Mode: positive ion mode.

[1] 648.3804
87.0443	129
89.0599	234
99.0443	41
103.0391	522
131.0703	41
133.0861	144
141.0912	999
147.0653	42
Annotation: Small ions: 141.0912 C8H13O2+, 103.0391 C4H7O3+, 89.0599 C4H9O2+. Often a marker: 89.0599 (polyethylene glycol unit); isomers are possible. Ranked ion formulas (unconfirmed): C28H58NO15+ 0.85. Top candidate: [M+NH4]+ of C28H54O15. It comes off at 350 s.

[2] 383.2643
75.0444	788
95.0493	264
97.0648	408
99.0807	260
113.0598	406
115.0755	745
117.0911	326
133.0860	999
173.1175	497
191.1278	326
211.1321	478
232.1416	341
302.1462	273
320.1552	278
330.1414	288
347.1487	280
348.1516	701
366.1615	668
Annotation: Likely formula C18H38O8 ([M+H]+, ion C18H39O8+). (p = 0.88). It comes off at 306 s.

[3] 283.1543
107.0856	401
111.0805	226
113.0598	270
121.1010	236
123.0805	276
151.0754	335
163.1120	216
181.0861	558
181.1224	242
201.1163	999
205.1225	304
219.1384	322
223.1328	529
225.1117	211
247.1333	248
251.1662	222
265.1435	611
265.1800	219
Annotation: Precursor loses H2O to 265.1435, 2 H2O to 247.1333, C2H4O2 to 223.1328, CH2O2 + H2O to 219.1384. The ion is C15H23O5+. (p = 1.00). It comes off at 406 s.

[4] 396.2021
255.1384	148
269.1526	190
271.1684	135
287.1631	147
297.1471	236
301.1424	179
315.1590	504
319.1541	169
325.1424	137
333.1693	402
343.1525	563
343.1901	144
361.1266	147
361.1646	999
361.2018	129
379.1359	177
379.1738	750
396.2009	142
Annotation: Precursor loses H2O + NH3 to 361.1646. Likely formula C20H26O7 ([M+NH4]+, ion C20H30NO7+). It comes off at 367 s.

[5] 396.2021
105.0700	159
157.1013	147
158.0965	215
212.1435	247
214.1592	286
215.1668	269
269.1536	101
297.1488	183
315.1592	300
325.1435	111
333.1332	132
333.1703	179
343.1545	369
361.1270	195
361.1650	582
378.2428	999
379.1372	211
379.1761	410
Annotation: Precursor loses NH3 to 379.1761, H2O + NH3 to 361.1650. The ion is C20H30NO7+. (p = 1.00). It comes off at 328 s.

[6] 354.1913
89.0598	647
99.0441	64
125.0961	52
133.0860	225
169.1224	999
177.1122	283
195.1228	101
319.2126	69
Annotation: Tentatively Dihydrotetrodecamycin, CC1OC(=O)C2=C1OC1C(O)C3(O)CCCCC3C(C)(C2=O)C1C or a related isomer (C18H24O6, [M+NH4]+). (p = 0.53). It comes off at 376 s.

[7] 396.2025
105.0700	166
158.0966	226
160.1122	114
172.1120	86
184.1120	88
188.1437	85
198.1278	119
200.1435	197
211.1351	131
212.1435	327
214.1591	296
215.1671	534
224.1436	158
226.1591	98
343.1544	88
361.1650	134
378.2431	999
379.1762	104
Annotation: Precursor loses NH3 to 379.1762, H2O + NH3 to 361.1650. Best ion formula, uncertain: C20H30NO7+. (p = 0.89). It comes off at 320 s.

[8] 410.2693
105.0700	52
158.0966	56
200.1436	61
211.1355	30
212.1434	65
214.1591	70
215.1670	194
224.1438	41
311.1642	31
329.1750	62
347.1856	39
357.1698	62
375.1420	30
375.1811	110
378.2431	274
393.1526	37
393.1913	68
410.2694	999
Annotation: Precursor loses CH4O to 378.2431. Peaks explained: 378.2431 C25H32NO2+, 214.1591 C15H20N+. Tentatively COC(=O)C=C1CCC2C3CC=C4C=C(N5CCCC5)CCC4(C)C3C(=O)CC12C or a related isomer (C26H35NO3, [M+H]+). (p = 0.50). It comes off at 401 s.
Candidates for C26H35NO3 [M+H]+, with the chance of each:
  COC(=O)C=C1CCC2C3CC=C4C=C(N5CCCC5)CCC4(C)C3C(=O)CC12C (16%)
  none of these (84%)

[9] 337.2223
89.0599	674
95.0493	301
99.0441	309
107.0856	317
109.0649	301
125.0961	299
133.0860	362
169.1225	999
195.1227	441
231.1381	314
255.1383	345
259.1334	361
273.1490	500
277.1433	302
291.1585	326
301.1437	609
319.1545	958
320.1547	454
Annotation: Likely formula C16H32O7 ([M+H]+, ion C16H33O7+). (p = 0.89). It comes off at 355 s.

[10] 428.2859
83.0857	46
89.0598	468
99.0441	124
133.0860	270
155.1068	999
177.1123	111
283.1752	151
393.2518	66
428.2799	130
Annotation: Main product ions: 283.1752 C12H27O7+, 155.1068 C9H15O2+, 133.0860 C6H13O3+, 89.0598 C4H9O2+. Likely formula C19H38O9 ([M+NH4]+, ion C19H42NO9+). (p = 0.89). It comes off at 326 s.

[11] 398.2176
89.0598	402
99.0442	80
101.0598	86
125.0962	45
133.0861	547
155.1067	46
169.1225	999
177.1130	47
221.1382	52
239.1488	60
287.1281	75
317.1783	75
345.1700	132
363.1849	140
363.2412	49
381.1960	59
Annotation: Fragment formulas: 169.1225 C10H17O2+, 133.0861 C6H13O3+, 89.0598 C4H9O2+. Likely formula C20H28O7 ([M+NH4]+, ion C20H32NO7+). (p = 0.85). It comes off at 385 s.

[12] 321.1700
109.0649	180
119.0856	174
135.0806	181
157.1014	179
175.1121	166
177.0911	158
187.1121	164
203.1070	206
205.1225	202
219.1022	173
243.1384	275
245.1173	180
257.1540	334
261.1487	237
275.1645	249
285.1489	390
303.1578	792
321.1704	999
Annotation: Precursor loses 2 H2O to 285.1489, CH2O2 to 275.1645, C2H4O2 to 261.1487, CH2O2 + H2O to 257.1540. Small ions: 157.1014 C12H13+, 135.0806 C9H11O+, 109.0649 C7H9O+. It comes off at 361 s.

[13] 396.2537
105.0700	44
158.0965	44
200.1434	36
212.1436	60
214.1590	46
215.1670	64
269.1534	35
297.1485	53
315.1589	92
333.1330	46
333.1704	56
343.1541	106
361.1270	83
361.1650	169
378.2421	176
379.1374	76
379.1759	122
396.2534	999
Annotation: Precursor loses H2O to 378.2421. The ion is C25H34NO3+. A better scan would help confirm this. (p = 0.98). It comes off at 306 s.

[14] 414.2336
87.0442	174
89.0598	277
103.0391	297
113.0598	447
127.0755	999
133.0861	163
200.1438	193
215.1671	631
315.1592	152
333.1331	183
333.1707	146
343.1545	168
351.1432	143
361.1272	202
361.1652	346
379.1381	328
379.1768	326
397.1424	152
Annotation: Best ion formula, uncertain: C17H36NO10+. (p = 0.52). It comes off at 288 s.

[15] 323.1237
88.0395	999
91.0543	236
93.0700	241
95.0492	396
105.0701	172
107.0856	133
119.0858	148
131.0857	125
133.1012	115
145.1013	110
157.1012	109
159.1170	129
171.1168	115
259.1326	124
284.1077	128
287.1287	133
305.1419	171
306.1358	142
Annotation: Best ion formula, uncertain: C15H19N2O6+. This spectrum alone may not be enough to confirm it. (p = 0.60). It comes off at 286 s.

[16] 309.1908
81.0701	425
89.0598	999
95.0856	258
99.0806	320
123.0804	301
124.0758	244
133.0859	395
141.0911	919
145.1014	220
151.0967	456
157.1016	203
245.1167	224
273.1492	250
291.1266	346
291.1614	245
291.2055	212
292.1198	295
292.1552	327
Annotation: Likely formula C14H28O7 ([M+H]+, ion C14H29O7+). A better scan would help confirm this. (p = 0.92). It comes off at 277 s.

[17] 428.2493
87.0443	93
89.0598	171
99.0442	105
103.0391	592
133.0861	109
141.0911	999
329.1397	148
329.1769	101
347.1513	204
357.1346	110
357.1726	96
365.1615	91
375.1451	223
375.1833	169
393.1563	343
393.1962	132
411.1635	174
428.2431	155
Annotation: Main product ions: 141.0911 C8H13O2+, 103.0391 C4H7O3+, 89.0598 C4H9O2+. Likely formula C18H34O10 ([M+NH4]+, ion C18H38NO10+). (p = 0.87). It comes off at 295 s.

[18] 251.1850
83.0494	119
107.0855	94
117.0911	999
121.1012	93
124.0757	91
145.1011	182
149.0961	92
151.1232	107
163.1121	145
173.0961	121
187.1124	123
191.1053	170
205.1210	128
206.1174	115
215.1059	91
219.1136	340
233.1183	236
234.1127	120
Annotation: Likely formula C12H26O5 ([M+H]+, ion C12H27O5+). It comes off at 271 s.

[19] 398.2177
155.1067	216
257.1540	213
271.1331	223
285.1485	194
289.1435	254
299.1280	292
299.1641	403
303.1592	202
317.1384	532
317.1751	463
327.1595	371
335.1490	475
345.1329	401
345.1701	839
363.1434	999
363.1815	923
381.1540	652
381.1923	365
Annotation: Precursor loses NH3 to 381.1923, H2O + NH3 to 363.1815. Fragments: 363.1815 C20H27O6+, 345.1701 C20H25O5+, 335.1490 C18H23O6+, 317.1751 C19H25O4+, 317.1384 C18H21O5+, 299.1641 C19H23O3+. Likely formula C20H28O7 ([M+NH4]+, ion C20H32NO7+). (p = 0.96). It comes off at 335 s.

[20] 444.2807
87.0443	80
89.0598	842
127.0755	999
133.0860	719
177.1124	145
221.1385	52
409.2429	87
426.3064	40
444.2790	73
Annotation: Likely formula C19H38O10 ([M+NH4]+, ion C19H42NO10+). (p = 0.87). It comes off at 270 s.

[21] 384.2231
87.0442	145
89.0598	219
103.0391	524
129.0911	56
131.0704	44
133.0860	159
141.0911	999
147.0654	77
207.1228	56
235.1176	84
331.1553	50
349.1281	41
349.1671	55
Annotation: Likely formula C16H30O9 ([M+NH4]+, ion C16H34NO9+). (p = 0.90). It comes off at 294 s.

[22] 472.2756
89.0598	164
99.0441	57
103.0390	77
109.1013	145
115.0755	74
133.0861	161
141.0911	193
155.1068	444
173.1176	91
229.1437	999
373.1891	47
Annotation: Fragment formulas: 229.1437 C12H21O4+, 155.1068 C9H15O2+, 141.0911 C8H13O2+. Best ion formula, uncertain: C20H42NO11+. (p = 0.55). It comes off at 337 s.

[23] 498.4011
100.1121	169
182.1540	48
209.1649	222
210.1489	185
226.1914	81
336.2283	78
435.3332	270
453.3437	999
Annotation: Precursor loses C2H7N to 453.3437. Best ion formula, uncertain: C25H56NO8+. This spectrum alone may not be enough to confirm it. (p = 0.57). It comes off at 270 s.
Candidates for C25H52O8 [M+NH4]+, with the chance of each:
  CCCCCCCCCCCOCCOCCOCCOCCOCCOCCOCCO (35%)
  none of these (65%)

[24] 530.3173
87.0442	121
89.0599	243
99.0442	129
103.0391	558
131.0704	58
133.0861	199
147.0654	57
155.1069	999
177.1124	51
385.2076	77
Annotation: Likely formula C23H44O12 ([M+NH4]+, ion C23H48NO12+). (p = 0.79). It comes off at 352 s.

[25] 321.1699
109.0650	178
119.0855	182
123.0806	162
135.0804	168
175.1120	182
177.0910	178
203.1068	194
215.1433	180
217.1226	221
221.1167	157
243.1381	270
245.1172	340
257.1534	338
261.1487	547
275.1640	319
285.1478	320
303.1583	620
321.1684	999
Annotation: Precursor loses 2 H2O to 285.1478, CH2O2 to 275.1640, C2H4O2 to 261.1487, CH2O2 + H2O to 257.1534. Likely formula C18H24O5 ([M+H]+, ion C18H25O5+). (p = 0.88). It comes off at 396 s.

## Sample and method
Source given for the study: Ocean Environmental Samples
Acquired on: Q Exactive
Method: Q Exactive
Title: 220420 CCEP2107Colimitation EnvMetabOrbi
